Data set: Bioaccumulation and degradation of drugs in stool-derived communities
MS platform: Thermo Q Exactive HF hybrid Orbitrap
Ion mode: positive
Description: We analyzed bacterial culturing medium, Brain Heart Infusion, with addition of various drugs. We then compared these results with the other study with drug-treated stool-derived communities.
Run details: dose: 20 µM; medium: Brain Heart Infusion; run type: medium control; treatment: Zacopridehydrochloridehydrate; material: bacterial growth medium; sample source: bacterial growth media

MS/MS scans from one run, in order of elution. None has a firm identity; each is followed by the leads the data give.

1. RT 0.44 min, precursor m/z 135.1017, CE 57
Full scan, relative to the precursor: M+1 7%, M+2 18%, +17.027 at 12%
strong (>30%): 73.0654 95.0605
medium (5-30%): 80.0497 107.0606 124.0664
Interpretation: Low-mass fragments fit 73.0654 C4H9O+. No formula scored well. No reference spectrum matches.

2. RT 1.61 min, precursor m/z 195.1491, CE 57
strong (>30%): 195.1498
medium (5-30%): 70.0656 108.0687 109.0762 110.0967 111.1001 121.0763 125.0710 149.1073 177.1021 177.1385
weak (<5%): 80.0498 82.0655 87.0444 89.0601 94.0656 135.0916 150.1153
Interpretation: Ion formula probably C11H19N2O+. The spectrum may be mixed.
Assigned peaks: 195.1498 = C11H19N2O+ (precursor) | 177.1385 = C11H17N2+ (H2O lost) | 150.1153 = C9H14N2+• | 149.1073 = C9H13N2+ (C2H6O lost) | 135.0916 = C8H11N2+ (C3H8O lost) | 125.0710 = C6H9N2O+ (C5H10 lost) | 121.0763 = C7H9N2+ (C4H10O lost) | 110.0967 = C7H12N+ (C4H7NO lost) | 109.0762 = C6H9N2+ (C5H10O lost) | 108.0687 = C6H8N2+• | 94.0656 = C6H8N+ | 82.0655 = C5H8N+ | 80.0498 = C5H6N+ | 70.0656 = C4H8N+

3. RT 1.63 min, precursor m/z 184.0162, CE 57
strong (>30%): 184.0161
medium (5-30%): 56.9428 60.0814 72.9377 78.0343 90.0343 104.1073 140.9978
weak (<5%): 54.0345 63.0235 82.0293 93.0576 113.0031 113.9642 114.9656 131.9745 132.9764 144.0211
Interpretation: Ion formula C8H7ClNO2+; adduct and structure open.

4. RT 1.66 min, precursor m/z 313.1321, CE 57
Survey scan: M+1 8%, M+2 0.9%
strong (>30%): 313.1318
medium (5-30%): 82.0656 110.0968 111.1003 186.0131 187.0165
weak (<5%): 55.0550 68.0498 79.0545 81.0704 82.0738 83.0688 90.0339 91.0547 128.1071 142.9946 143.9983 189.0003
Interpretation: Low-mass fragments fit 128.1071 C7H14NO+, 110.0968 C7H12N+, 91.0547 C7H7+, 90.0339 C6H4N+, 82.0656 C5H8N+, 81.0704 C6H9+, 79.0545 C6H7+, 68.0498 C4H6N+. No formula scored well. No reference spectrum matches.

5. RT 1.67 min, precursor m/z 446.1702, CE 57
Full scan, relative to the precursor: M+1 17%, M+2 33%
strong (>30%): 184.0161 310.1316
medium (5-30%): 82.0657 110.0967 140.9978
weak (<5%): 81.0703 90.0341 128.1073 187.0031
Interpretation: Low-mass fragments fit 110.0967 C7H12N+, 82.0657 C5H8N+. No formula scored well. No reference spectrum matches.

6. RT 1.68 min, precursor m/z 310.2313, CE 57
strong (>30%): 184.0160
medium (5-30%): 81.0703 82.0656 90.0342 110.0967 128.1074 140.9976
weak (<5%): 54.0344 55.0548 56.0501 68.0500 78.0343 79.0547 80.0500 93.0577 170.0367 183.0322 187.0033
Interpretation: Low-mass fragments fit 110.0967 C7H12N+, 90.0342 C6H4N+, 82.0656 C5H8N+, 81.0703 C6H9+. No formula scored well. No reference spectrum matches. The spectrum may be mixed.

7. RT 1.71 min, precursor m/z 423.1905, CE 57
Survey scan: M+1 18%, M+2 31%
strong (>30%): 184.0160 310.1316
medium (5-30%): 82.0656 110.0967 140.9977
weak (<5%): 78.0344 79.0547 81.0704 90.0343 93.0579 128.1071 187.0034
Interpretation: Ion formula probably C19H28ClN6O3+.
Structure candidates for C19H27ClN6O3 [M+H]+, most likely first: COc1cc(N)c(Cl)cc1C(=O)NCC1CCN(CCC(O)n2ccnn2)CC1 (in silico), p=9% | COc1cc(N)c(Cl)cc1C(=O)NCC1CC[N+]([O-])(CCCn2ccnn2)CC1 (in silico), p=4% | COc1cc(N)c(Cl)cc1C(=O)NCC1CCN(CCCn2ccnn2)CC1O (in silico), p=4% | none of these, p=83%
Assigned peaks: 184.0160 = C8H7ClNO2+ | 110.0967 = C7H12N+ | 82.0656 = C5H8N+
